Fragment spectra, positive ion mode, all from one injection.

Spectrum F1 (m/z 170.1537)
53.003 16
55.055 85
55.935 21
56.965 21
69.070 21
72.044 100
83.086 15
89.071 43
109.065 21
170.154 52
C10H20NO+; most likely C10H19NO as [M+H]+. No structure assigned. (p = 0.78). It comes off at 8.5 min.
Peak formulas, by exact mass: 170.154 precursor; 83.086 C6H11+ (C4H9NO lost); 72.044 C3H6NO+ (C7H14 lost); 69.070 C5H9+ (C5H11NO lost); 55.055 C4H7+ (C6H13NO lost); 53.003 C3HO+ (C7H19N lost)

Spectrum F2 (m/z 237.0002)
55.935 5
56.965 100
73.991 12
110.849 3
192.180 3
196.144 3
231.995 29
Reads as calcium adduct ion (CaC8H9N2O2S+). (p = 0.56). It comes off at 8.6 min.

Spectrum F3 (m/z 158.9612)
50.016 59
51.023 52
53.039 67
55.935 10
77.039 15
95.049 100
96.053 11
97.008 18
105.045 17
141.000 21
Formula: undetermined. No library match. It comes off at 8.8 min.

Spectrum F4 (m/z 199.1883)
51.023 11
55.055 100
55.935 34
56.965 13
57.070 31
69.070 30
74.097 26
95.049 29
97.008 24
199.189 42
C12H24NO+; most likely C12H23NO as [M+H]+. No structure assigned. The selected precursor is its M+1 isotope peak. (p = 0.92). It comes off at 8.5 min.

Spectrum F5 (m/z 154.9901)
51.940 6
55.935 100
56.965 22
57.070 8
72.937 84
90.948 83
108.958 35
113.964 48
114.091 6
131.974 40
Likely inorganic or metal-containing ion. (p = 0.80). It comes off at 8.7 min.

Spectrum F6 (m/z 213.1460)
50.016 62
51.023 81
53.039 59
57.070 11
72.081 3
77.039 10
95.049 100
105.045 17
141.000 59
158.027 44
By mass alone: 57.070 C4H9+. Formula: undetermined. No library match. It comes off at 8.8 min.

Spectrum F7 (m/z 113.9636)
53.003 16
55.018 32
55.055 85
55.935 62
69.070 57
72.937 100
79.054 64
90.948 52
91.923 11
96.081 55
Reads as iron adduct ion (FeC2H4NO+). (p = 0.93). It comes off at 8.8 min.

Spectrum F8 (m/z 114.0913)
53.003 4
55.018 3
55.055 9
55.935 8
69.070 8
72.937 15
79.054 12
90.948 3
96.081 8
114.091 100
The ion is C6H12NO+. (p = 1.00). It comes off at 8.6 min.
Peak formulas, by exact mass: 114.091 precursor; 96.081 C6H10N+ (H2O lost); 79.054 C6H7+ (H2O + NH3 lost); 69.070 C5H9+ (CH3NO lost); 55.055 C4H7+ (C2H5NO lost); 55.018 C3H3O+ (C3H9N lost); 53.003 C3HO+ (C3H11N lost)

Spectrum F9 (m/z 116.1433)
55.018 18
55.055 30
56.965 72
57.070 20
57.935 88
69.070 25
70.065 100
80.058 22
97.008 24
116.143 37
Precursor loses C3H9N to 57.070. By mass alone: 57.070 C4H9+. Formula: undetermined. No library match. It comes off at 8.7 min.

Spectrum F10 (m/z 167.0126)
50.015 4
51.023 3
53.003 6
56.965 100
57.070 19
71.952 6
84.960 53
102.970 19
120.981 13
Likely inorganic or metal-containing ion. (p = 0.80). It comes off at 8.8 min.

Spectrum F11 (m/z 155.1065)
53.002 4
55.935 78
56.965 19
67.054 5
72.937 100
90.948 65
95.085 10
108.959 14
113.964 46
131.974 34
Tentative composition C9H15O2+. Much of the strong signal is not assigned to this ion. It comes off at 8.5 min.

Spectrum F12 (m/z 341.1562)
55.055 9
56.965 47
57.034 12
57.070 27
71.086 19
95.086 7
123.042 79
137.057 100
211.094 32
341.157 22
Tentative composition C15H26NaO7+. (p = 0.59). It comes off at 8.7 min.
Peak formulas, by exact mass: 341.157 precursor; 211.094 C9H16NaO4+ (C6H10O3 lost); 137.057 C6H10NaO2+; 123.042 C5H8NaO2+; 95.086 C7H11+; 71.086 C5H11+; 57.070 C4H9+; 57.034 C3H5O+; 55.055 C4H7+

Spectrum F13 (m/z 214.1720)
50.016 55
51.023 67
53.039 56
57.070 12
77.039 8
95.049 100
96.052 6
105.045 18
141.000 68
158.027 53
Formula: undetermined. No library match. It comes off at 8.6 min.

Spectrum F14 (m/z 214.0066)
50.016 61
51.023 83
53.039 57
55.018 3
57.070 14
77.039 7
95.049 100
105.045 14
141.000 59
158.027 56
Formula: undetermined. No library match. It comes off at 8.5 min.

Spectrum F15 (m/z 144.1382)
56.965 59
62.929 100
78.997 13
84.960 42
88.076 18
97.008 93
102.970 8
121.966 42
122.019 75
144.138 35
C8H18NO+; most likely C8H17NO as [M+H]+. No structure assigned. Much of the strong signal is not assigned to this ion. It comes off at 8.8 min.

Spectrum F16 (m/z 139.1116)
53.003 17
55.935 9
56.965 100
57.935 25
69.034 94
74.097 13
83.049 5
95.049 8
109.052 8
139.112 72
The ion is C9H15O+. It comes off at 8.8 min.

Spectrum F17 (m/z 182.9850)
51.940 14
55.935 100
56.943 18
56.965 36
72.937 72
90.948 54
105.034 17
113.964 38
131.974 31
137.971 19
Likely inorganic or metal-containing ion. (p = 0.80). It comes off at 8.6 min.

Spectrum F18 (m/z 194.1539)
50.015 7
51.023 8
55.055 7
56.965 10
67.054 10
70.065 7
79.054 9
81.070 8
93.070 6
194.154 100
Tentative composition C12H20NO+. (p = 0.75). It comes off at 8.6 min.
Peak formulas, by exact mass: 194.154 precursor; 93.070 C7H9+ (C5H11NO lost); 81.070 C6H9+ (C6H11NO lost); 79.054 C6H7+ (C6H13NO lost); 70.065 C4H8N+ (C8H12O lost); 67.054 C5H7+ (C7H13NO lost); 55.055 C4H7+ (C8H13NO lost); 51.023 C4H3+ (C8H17NO lost); 50.015 C4H2+•

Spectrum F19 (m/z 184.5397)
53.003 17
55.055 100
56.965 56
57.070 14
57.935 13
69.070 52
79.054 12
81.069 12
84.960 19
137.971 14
Formula: undetermined. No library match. It comes off at 8.8 min.

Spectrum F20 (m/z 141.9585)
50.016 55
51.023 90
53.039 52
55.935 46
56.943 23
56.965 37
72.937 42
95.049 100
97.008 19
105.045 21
Reads as iron adduct ion (FeC3H4NO2+). (p = 0.97). It comes off at 8.7 min.

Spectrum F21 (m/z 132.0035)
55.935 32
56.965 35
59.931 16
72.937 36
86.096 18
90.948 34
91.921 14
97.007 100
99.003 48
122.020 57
Likely inorganic or metal-containing ion. This scan alone may not settle the call. (p = 0.78). It comes off at 8.6 min.

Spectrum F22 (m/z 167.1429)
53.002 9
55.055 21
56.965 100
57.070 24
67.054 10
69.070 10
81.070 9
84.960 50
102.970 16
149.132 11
The ion is C11H19O+. This ion alone may not settle the call. Much of the strong signal is not assigned to this ion. It comes off at 8.6 min.

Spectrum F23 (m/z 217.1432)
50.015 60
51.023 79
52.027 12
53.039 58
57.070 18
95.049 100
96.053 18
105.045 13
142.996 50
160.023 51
C11H21O4+; most likely C11H20O4 as [M+H]+. No structure assigned. (p = 0.85). It comes off at 8.5 min.
Peak formulas, by exact mass: 95.049 C6H7O+ (C5H14O3 lost); 57.070 C4H9+ (C7H12O4 lost); 53.039 C4H5+ (C7H16O4 lost); 51.023 C4H3+ (C7H18O4 lost); 50.015 C4H2+•

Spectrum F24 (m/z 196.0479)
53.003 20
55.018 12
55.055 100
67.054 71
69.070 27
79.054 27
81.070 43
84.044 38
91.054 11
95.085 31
By mass alone: 91.054 C7H7+, 84.044 C4H6NO+, 55.018 C3H3O+. Possible markers: 84.044 (glutamate or glutamine fragment). Formula candidates: C6H11KN3O2+ (score 0.13, explains 80%). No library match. It comes off at 8.6 min.

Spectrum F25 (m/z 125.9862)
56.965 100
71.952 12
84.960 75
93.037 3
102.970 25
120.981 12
Likely inorganic or metal-containing ion. (p = 0.80). It comes off at 8.7 min.

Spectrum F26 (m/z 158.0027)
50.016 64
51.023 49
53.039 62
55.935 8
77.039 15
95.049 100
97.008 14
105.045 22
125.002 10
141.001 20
By mass alone: 51.023 C4H3+. Formula: undetermined. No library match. It comes off at 8.8 min.

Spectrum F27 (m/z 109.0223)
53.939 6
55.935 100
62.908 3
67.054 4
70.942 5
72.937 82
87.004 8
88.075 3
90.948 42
Likely inorganic or metal-containing ion. (p = 0.80). It comes off at 8.6 min.

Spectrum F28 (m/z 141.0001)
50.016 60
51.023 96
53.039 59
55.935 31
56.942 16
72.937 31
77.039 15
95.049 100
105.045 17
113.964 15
The ion is C6H5O2S+. Likely class: Benzene and substituted derivatives. (p = 1.00). It comes off at 8.7 min.
Peak formulas, by exact mass: 77.039 C6H5+ (O2S lost); 53.039 C4H5+ (C2O2S lost); 51.023 C4H3+ (C2H2O2S lost); 50.016 C4H2+•

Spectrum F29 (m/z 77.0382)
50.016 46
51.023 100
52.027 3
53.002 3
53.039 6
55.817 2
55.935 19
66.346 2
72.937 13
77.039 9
Tentative composition C6H5+. (p = 0.67). It comes off at 8.8 min.
Peak formulas, by exact mass: 77.039 precursor; 51.023 C4H3+ (C2H2 lost); 50.016 C4H2+•
Ranked candidates for C6H6O [M+H-H2O]+: 0.40 Phenol, Oc1ccccc1; 0.60 other

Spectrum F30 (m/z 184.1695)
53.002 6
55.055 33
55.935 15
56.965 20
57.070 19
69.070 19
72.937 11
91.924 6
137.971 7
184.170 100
Tentative composition C11H22NO+. (p = 0.87). It comes off at 8.8 min.
Peak formulas, by exact mass: 184.170 precursor; 69.070 C5H9+ (C6H13NO lost); 57.070 C4H9+ (C7H13NO lost); 55.055 C4H7+ (C7H15NO lost); 53.002 C3HO+ (C8H21N lost)

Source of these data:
Species: Homo sapiens
Mass spectrometer: Q Exactive
Sample: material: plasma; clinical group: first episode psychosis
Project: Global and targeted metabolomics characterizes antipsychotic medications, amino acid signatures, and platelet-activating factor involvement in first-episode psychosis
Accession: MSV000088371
